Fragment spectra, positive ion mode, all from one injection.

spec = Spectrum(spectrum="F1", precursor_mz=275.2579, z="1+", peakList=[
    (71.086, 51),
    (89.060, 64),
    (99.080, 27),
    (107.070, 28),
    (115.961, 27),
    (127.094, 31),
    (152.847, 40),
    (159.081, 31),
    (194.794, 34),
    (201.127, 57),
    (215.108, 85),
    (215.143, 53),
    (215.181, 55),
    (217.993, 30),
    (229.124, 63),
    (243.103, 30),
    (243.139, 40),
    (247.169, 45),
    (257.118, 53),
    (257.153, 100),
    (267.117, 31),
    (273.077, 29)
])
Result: By mass alone: 107.070 C4H11O3+, 89.060 C4H9O2+, 71.086 C5H11+. Eluted at 2.4 min.

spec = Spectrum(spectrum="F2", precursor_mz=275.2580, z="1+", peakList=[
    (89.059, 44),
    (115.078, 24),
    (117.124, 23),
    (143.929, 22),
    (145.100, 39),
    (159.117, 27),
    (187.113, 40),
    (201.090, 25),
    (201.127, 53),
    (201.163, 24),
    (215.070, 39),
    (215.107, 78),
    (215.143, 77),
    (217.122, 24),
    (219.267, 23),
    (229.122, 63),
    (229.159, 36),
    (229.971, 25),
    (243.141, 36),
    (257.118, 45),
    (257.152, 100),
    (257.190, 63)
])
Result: By mass alone: 89.059 C4H9O2+. Eluted at 0.7 min.

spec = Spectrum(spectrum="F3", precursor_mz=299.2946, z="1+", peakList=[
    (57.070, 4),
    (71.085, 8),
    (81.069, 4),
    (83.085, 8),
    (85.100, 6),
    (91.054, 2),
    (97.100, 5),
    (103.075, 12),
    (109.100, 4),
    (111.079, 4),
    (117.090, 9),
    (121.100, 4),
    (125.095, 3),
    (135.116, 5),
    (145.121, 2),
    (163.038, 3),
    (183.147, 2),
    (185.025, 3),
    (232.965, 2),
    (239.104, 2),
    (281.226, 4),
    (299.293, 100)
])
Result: [M+H]+ of C19H38O2; a weak lead is Methyl stearate, CCCCCCCCCCCCCCCCCC(=O)OC or something close to it. Confidence 0.53. Eluted at 0.3 min.
Chance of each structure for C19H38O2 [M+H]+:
- Methyl stearate, CCCCCCCCCCCCCCCCCC(=O)OC, p=0.53
- none of these, p=0.47
Fragment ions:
- 57.070 C4H9+
- 71.085 C5H11+
- 81.069 C6H9+
- 83.085 C6H11+
- 85.100 C6H13+
- 97.100 C7H13+
- 103.075 C5H11O2+
- 109.100 C8H13+
- 111.079 C7H11O+
- 117.090 C6H13O2+
- 121.100 C9H13+
- 125.095 C8H13O+
- 135.116 C10H15+
- 145.121 C8H17O2+
- 299.293 C19H39O2+ precursor

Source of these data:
MS platform: LTQ Orbitrap Elite
Run type: blank
Study: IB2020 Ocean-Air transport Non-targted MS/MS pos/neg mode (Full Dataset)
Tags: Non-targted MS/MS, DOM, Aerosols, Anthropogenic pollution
